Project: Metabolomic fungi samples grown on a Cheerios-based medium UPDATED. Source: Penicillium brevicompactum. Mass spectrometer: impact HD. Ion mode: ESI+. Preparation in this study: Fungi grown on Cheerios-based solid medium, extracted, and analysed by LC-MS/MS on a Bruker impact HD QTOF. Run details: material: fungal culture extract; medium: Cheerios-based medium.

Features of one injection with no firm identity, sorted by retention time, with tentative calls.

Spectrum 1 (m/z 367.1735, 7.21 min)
121.0637 (17, C6H10NaO+), 123.0429 (39), 123.0789 (5, C6H12NaO+), 135.1191 (6), 137.0579 (15), 139.0727 (6, C6H12NaO2+), 163.0728 (7, C8H12NaO2+), 164.0817 (6), 165.0526 (16, C7H10NaO3+), 177.0914 (11, C11H13O2+), 179.0696 (30, C8H12NaO3+), 179.1069 (8, C11H15O2+), 181.0831 (24), 183.0621 (28), 193.0858 (17), 195.0994 (7, C9H16NaO3+), 209.0799 (21), 221.1149 (13, C11H18NaO3+), 223.0926 (20), 237.1095 (31, C11H18NaO4+), 239.0920 (8), 251.0907 (6, C11H16NaO5+), 251.1292 (6, C14H19O4+), 265.1414 (7, C13H22NaO4+), 277.1428 (11, C14H22NaO4+ loss of C3H6O3), 277.1816 (6), 279.1611 (9, C16H23O4+ loss of CH5NaO3), 280.1236 (6), 284.2948 (100), 285.2980 (14), 293.1384 (8), 307.1506 (14), 309.1257 (7), 365.1596 (5), 365.1932 (19), 367.1783 (16, C17H28NaO7+ precursor)
Interpretation: Ion formula probably C17H28NaO7+. The call may need more than this one scan. Estimated probability 0.67.

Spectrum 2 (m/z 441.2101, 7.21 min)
121.0626 (26, C6H10NaO+), 123.0421 (100), 123.0808 (11, C8H11O+), 137.0589 (23), 138.0629 (13), 139.0728 (13, C6H12NaO2+), 163.0730 (17, C8H12NaO2+), 164.0835 (20), 165.0517 (22), 177.0912 (18, C11H13O2+), 179.0693 (13, C8H12NaO3+), 179.1056 (13, C9H16NaO2+), 181.0847 (55, C8H14NaO3+), 183.0647 (17, C7H12NaO4+), 193.0838 (35, C9H14NaO3+), 195.0990 (18, C9H16NaO3+), 197.0786 (17, C8H14NaO4+), 207.1033 (13, C12H15O3+), 209.0804 (39), 211.0934 (14), 221.1155 (13, C11H18NaO3+), 223.0963 (13), 235.1324 (16, C12H20NaO3+), 237.1101 (49, C11H18NaO4+), 237.1468 (32, C12H22NaO3+), 239.0913 (30), 249.1131 (13, C12H18NaO4+), 251.1260 (20, C12H20NaO4+), 253.1035 (20), 255.1193 (30), 267.1208 (21, C12H20NaO5+), 283.1174 (12), 295.1535 (19, C14H24NaO5+), 311.1506 (15), 439.2336 (21), 441.2126 (16, C20H34NaO9+ precursor)
Interpretation: Ion C20H34NaO9+, likely [M+Na]+ of C20H34O9; structure open. This scan alone may not settle the call. Estimated probability 0.74.

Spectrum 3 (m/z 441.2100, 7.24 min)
121.0622 (24, C6H10NaO+), 123.0425 (100), 123.0827 (16), 137.0581 (38), 163.0752 (15), 165.0534 (26, C7H10NaO3+), 177.0896 (25, C9H14NaO2+), 179.0687 (33, C8H12NaO3+), 179.1036 (13), 181.0844 (74, C8H14NaO3+), 183.0635 (16, C7H12NaO4+), 193.0839 (34, C9H14NaO3+), 195.1021 (16, C11H15O3+), 196.1053 (13), 197.0799 (30, C8H14NaO4+), 207.1024 (12, C12H15O3+), 209.0805 (54), 223.0930 (31), 235.0981 (14, C13H15O4+), 235.1304 (30, C12H20NaO3+), 237.1098 (68, C11H18NaO4+), 237.1478 (23, C12H22NaO3+), 239.0881 (13), 251.1275 (45), 253.1082 (20), 255.1203 (59, C11H20NaO5+), 265.1028 (12), 265.1427 (14, C13H22NaO4+), 267.1228 (33), 277.1426 (16, C14H22NaO4+), 295.1551 (16), 309.1321 (16, C14H22NaO6+), 309.1707 (14), 311.1483 (23, C14H24NaO6+), 439.2281 (22), 441.2130 (25, C20H34NaO9+ precursor)
Interpretation: Ion C20H34NaO9+, likely [M+Na]+ of C20H34O9; structure open. This scan alone may not settle the call. Estimated probability 0.77.

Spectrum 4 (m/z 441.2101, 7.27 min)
121.0636 (29, C6H10NaO+), 123.0434 (100), 125.0226 (20, C4H6NaO3+), 137.0579 (40), 139.0738 (17, C6H12NaO2+), 163.0753 (15, C10H11O2+), 164.0788 (20), 165.0548 (15, C9H9O3+), 177.0893 (26, C9H14NaO2+), 179.0712 (28, C10H11O3+), 179.1069 (22), 181.0847 (37, C8H14NaO3+), 183.0611 (21), 191.0669 (12), 193.0838 (45, C9H14NaO3+), 195.1012 (26, C9H16NaO3+), 197.0795 (40, C8H14NaO4+), 209.0783 (26), 221.1179 (22), 223.0957 (31, C10H16NaO4+), 235.0944 (14, C11H16NaO4+), 235.1296 (20), 237.1107 (50, C11H18NaO4+), 237.1469 (43, C12H22NaO3+), 239.0883 (14), 251.0939 (17), 251.1271 (42, C12H20NaO4+), 253.1042 (14), 255.1222 (43, C11H20NaO5+), 263.1266 (19, C13H20NaO4+), 267.1241 (40), 293.1441 (16), 295.1513 (15, C14H24NaO5+), 311.1499 (17), 439.2312 (19), 439.3775 (19)
Interpretation: Ion C20H34NaO9+, likely [M+Na]+ of C20H34O9; structure open. This scan alone may not settle the call. Estimated probability 0.78.

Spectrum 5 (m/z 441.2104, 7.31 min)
121.0615 (35), 123.0425 (100), 123.0821 (20, C8H11O+), 137.0598 (48), 164.0822 (23), 173.0240 (36), 177.0889 (21, C9H14NaO2+), 179.0704 (25), 181.0846 (54, C8H14NaO3+), 183.0635 (20, C7H12NaO4+), 193.0853 (40, C9H14NaO3+), 195.0996 (42, C9H16NaO3+), 197.0803 (29, C8H14NaO4+), 209.0793 (37), 221.1157 (21, C11H18NaO3+), 223.0942 (33, C10H16NaO4+), 235.0883 (14), 235.1317 (23, C12H20NaO3+), 237.1097 (49, C11H18NaO4+), 237.1452 (36), 238.1494 (15), 239.0891 (26, C10H16NaO5+), 251.0906 (15, C11H16NaO5+), 251.1275 (30), 253.1034 (21), 253.1407 (16, C12H22NaO4+), 255.1209 (24, C11H20NaO5+), 267.1215 (27, C12H20NaO5+), 277.1421 (14, C14H22NaO4+), 295.1505 (18), 309.1350 (16, C14H22NaO6+), 309.1664 (16), 311.1457 (13), 325.1638 (14, C15H26NaO6+), 367.1685 (23), 439.2321 (35)
Interpretation: Ion C20H34NaO9+, likely [M+Na]+ of C20H34O9; structure open. This scan alone may not settle the call. Estimated probability 0.81.

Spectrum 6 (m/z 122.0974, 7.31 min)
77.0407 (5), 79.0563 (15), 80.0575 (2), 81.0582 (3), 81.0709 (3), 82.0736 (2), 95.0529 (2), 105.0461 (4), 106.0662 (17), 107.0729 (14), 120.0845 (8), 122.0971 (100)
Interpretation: The ion is C8H12N+. This scan alone may not settle the call.

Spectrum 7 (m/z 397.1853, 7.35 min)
111.0795 (18, C5H12NaO+), 123.0425 (90), 124.0526 (21), 137.0585 (33), 139.0401 (20, C7H7O3+), 163.0739 (26, C8H12NaO2+), 164.0805 (22), 166.0619 (23), 179.0689 (40, C8H12NaO3+), 179.1052 (23, C9H16NaO2+), 181.0504 (19, C9H9O4+), 181.0861 (55), 183.0655 (22, C9H11O4+), 193.0853 (52, C9H14NaO3+), 195.0988 (27), 197.0766 (36), 205.0878 (21, C12H13O3+), 207.1004 (64, C10H16NaO3+), 209.0802 (98), 211.0963 (24), 219.1377 (21), 221.1168 (24, C11H18NaO3+), 223.0973 (65), 225.0737 (18, C9H14NaO5+), 235.1315 (38, C12H20NaO3+), 237.1115 (100, C11H18NaO4+), 251.1302 (25, C14H19O4+), 265.1080 (37, C12H18NaO5+), 267.1216 (57, C12H20NaO5+), 268.1279 (19), 279.1568 (18, C14H24NaO4+), 323.1429 (19), 337.1605 (39), 394.3443 (32), 395.1981 (33), 397.1840 (57, C18H30NaO8+ precursor)
Interpretation: Ion formula probably C18H30NaO8+. This scan alone may not settle the call. Estimated probability 0.75.

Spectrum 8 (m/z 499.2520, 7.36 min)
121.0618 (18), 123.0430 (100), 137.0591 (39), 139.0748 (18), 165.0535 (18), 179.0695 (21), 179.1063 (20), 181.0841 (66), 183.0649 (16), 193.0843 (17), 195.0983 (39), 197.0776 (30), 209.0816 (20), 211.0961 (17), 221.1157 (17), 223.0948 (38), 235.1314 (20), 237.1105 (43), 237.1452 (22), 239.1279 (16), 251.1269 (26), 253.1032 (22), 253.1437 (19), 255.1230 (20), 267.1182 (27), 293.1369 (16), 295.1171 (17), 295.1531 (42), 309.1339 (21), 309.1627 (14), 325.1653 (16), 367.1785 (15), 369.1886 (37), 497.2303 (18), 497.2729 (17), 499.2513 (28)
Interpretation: Unknown.

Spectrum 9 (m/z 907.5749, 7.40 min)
123.0434 (1), 137.0559 (1), 138.0636 (1), 181.0847 (1, C8H14NaO3+), 195.0993 (1, C9H16NaO3+), 197.0813 (1, C10H13O4+), 209.0811 (1), 211.0928 (1), 223.0973 (1), 237.1103 (1, C11H18NaO4+), 251.1247 (1), 255.1219 (2, C11H20NaO5+), 267.1215 (1, C12H20NaO5+), 283.1183 (1), 295.1511 (1, C23H19+), 325.1613 (1, C24H21O+), 327.1423 (1), 328.1481 (1), 329.1613 (4), 330.1617 (1), 341.1601 (1), 357.1557 (1), 385.1874 (1), 403.1959 (1), 461.2343 (1), 469.2102 (1), 473.2343 (1), 489.2326 (1), 597.4551 (1), 598.4520 (1), 601.4944 (1), 602.4929 (1), 851.5099 (3), 852.5120 (1), 905.5585 (5), 907.5746 (100, C48H84NaO14+ precursor)
Interpretation: Ion formula probably C48H84NaO14+. This scan alone may not settle the call. Estimated probability 0.73.
Ranked candidates for C48H84O14 [M+Na]+: Alborixin, CCC1OC(C2(C)CC(C)C(O)(C3(C)CCC(C(O)C4(O)OC(CC5(O)OC(C(C)C(O)CC6OC(C(C)C(=O)O)C(C)CC6C)CCC5C)C(C)CC4C)O3)O2)CCC1(C)O, p=24%; CCC1OC(C2(C)CC(C)C(O)(C3(C)CCC(C(OC)C4(O)OC(CC5(O)OC(C(C)C(O)CC6CCC(C)C(C(C)C(=O)O)O6)CCC5C)C(C)CC4C)O3)O2)CCC1(C)O, p=11%; not listed, p=65%

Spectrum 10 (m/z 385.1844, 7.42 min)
95.0489 (14, C6H7O+), 121.0638 (40, C6H10NaO+), 123.0427 (88), 123.0807 (7, C8H11O+), 125.0218 (9, C4H6NaO3+), 135.0791 (9, C7H12NaO+), 137.0595 (37), 138.0668 (17), 163.0746 (13, C8H12NaO2+), 164.0837 (15), 165.0538 (13, C7H10NaO3+), 179.0688 (25, C8H12NaO3+), 179.1057 (16, C9H16NaO2+), 181.0844 (41, C8H14NaO3+), 183.0629 (47, C7H12NaO4+), 184.0697 (11), 193.0833 (16, C9H14NaO3+), 195.1001 (14, C9H16NaO3+), 197.0795 (28, C8H14NaO4+), 197.1170 (11), 209.0819 (7), 211.1000 (8), 221.1121 (8), 223.0975 (9), 235.0997 (8), 237.1097 (18, C11H18NaO4+), 251.1281 (8), 253.1044 (14, C11H18NaO5+), 253.1404 (8), 255.1224 (100), 256.1272 (16), 295.1499 (26), 297.1310 (7, C13H22NaO6+ loss of C4H8O2), 311.1478 (10, C14H24NaO6+ loss of C3H6O2), 383.2508 (11), 385.1852 (16, C17H30NaO8+ precursor)
Interpretation: Ion formula probably C17H30NaO8+. Estimated probability 0.60.

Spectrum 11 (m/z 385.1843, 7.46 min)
109.1010 (6, C8H13+), 120.0565 (5), 121.0637 (48, C6H10NaO+), 123.0423 (48), 123.0837 (7), 125.0215 (13, C4H6NaO3+), 135.0820 (9, C9H11O+), 137.0582 (27), 138.0660 (14), 139.0730 (12, C6H12NaO2+), 163.0773 (7, C10H11O2+), 164.0798 (12), 165.0532 (9, C7H10NaO3+), 179.0719 (17, C10H11O3+), 179.1035 (6), 181.0510 (7, C9H9O4+), 181.0826 (32), 183.0633 (40, C7H12NaO4+), 193.0845 (20, C9H14NaO3+), 195.1015 (22), 197.0788 (26, C8H14NaO4+), 209.0817 (12), 211.0947 (7, C9H16NaO4+), 221.1109 (5), 223.0962 (9, C10H16NaO4+), 237.1131 (13, C11H18NaO4+), 239.0896 (5, C10H16NaO5+), 251.1250 (5, C12H20NaO4+), 253.1079 (17, C11H18NaO5+), 253.1436 (8, C12H22NaO4+), 255.1217 (100, C11H20NaO5+), 255.1584 (8, C12H24NaO4+), 295.1497 (7), 311.1514 (14, C16H23O6+ loss of CH7NaO2), 383.2021 (6), 385.1848 (13, C17H30NaO8+ precursor)
Interpretation: Ion formula probably C17H30NaO8+. Estimated probability 0.60.

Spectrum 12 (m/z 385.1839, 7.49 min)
121.0639 (23, C6H10NaO+), 123.0418 (71), 125.0240 (10, C6H5O3+), 135.0796 (8, C7H12NaO+), 137.0581 (14), 138.0655 (19), 139.0735 (7, C6H12NaO2+), 153.0529 (9, C6H10NaO3+), 153.0876 (7), 164.0799 (16), 165.0540 (12, C7H10NaO3+), 169.0492 (6, C6H10NaO4+), 177.0898 (10, C9H14NaO2+), 179.0709 (19, C10H11O3+), 179.1071 (11, C11H15O2+), 181.0836 (54, C8H14NaO3+), 182.0865 (5), 183.0630 (72, C7H12NaO4+), 193.0842 (9, C9H14NaO3+), 195.1012 (13, C9H16NaO3+), 197.0810 (24), 207.1005 (8, C10H16NaO3+), 209.0806 (17), 225.0749 (13, C9H14NaO5+), 235.1290 (6), 237.1113 (19, C11H18NaO4+), 251.1275 (14), 252.0936 (6), 253.1061 (7, C11H18NaO5+), 255.1206 (100, C11H20NaO5+), 256.1243 (9), 267.1672 (7), 269.1344 (5), 311.1452 (9), 383.2107 (8), 385.1839 (14, C17H30NaO8+ precursor)
Interpretation: Ion formula probably C17H30NaO8+. Estimated probability 0.60.

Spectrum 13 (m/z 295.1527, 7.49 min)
121.0615 (8), 123.0439 (9), 133.1009 (6), 164.0764 (5), 164.1102 (6), 165.0895 (6, C8H14NaO2+), 177.0881 (9), 179.0697 (75, C8H12NaO3+), 179.1073 (9, C11H15O2+), 180.0706 (10), 181.0839 (7, C8H14NaO3+), 195.1004 (20, C9H16NaO3+), 205.0846 (11, C10H14NaO3+ loss of C4H10O2), 209.0844 (5), 221.1123 (14), 223.0971 (15), 234.1132 (5), 235.0922 (7), 235.1310 (25, C12H20NaO3+ loss of C2H4O2), 236.0974 (8), 237.0791 (7), 237.1119 (100), 238.1114 (8), 293.1365 (48), 293.1729 (20), 295.1541 (27, C14H24NaO5+ precursor)
Interpretation: Ion formula probably C14H24NaO5+. Estimated probability 0.80.
Ranked candidates for C14H24O5 [M+Na]+: 1,2-bis[(4S)-2,2-dimethyl-1,3-dioxolan-4-yl]but-3-en-2-ol, C=CC(O)(CC1COC(C)(C)O1)C1COC(C)(C)O1, p=16%; not listed, p=84%

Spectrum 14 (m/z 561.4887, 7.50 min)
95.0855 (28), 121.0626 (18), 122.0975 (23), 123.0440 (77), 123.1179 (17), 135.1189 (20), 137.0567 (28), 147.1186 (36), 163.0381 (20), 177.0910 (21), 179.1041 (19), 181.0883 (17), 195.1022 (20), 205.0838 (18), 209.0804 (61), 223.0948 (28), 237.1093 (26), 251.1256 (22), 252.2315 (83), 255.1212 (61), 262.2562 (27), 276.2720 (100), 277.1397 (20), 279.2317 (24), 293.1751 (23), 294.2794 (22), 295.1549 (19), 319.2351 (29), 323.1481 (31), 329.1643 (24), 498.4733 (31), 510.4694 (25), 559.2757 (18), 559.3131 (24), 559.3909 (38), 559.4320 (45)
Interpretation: Ion formula probably C36H65O4+.

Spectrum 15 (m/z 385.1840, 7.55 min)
113.0600 (7, C6H9O2+), 121.0639 (35, C6H10NaO+), 123.0421 (53), 123.0790 (14, C6H12NaO+), 125.0223 (10, C4H6NaO3+), 137.0591 (22), 138.0675 (8), 153.0526 (8, C6H10NaO3+), 163.0784 (7), 165.0510 (13), 177.0936 (6), 178.0957 (7), 179.0698 (25, C8H12NaO3+), 179.1068 (11), 181.0841 (33, C8H14NaO3+), 183.0657 (52, C9H11O4+), 184.0651 (10), 193.0852 (7, C9H14NaO3+), 195.1010 (24, C9H16NaO3+), 197.0815 (24, C10H13O4+), 209.0789 (11), 223.0923 (10), 225.0773 (10), 237.1156 (21), 239.0903 (7, C10H16NaO5+), 253.1031 (16), 253.1401 (15), 255.1208 (100, C11H20NaO5+), 256.1227 (9), 295.1550 (7), 297.1317 (7, C13H22NaO6+ loss of C4H8O2), 311.1490 (9), 382.3440 (7), 383.1635 (6), 383.2036 (14), 385.1827 (15, C17H30NaO8+ precursor)
Interpretation: Ion formula probably C17H30NaO8+. Estimated probability 0.60.

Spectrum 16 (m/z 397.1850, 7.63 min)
107.0874 (21, C8H11+), 121.0653 (25, C8H9O+), 123.0433 (68), 124.0508 (14), 137.0588 (71), 139.0751 (15), 163.0712 (20), 164.0815 (30), 177.0885 (25, C9H14NaO2+), 179.0697 (21, C8H12NaO3+), 179.1054 (19, C9H16NaO2+), 181.0854 (32, C8H14NaO3+), 183.0630 (46, C7H12NaO4+), 193.0840 (36, C9H14NaO3+), 195.1014 (18), 197.0805 (14, C8H14NaO4+), 207.1000 (55, C10H16NaO3+), 209.0812 (100), 210.0837 (27), 211.0980 (24, C11H15O4+), 221.1140 (14), 223.0957 (26, C10H16NaO4+), 223.1324 (24, C11H20NaO3+), 237.1087 (64), 249.1106 (22, C12H18NaO4+), 249.1486 (14), 251.0927 (23), 255.1206 (19, C11H20NaO5+), 267.1184 (41), 281.0974 (20), 312.3284 (23), 323.1439 (19), 394.3501 (25), 395.1730 (20), 395.2040 (29), 397.1850 (42, C18H30NaO8+ precursor)
Interpretation: Ion C18H30NaO8+, likely [M+Na]+ of C18H30O8; structure open. This scan alone may not settle the call. Estimated probability 0.84.
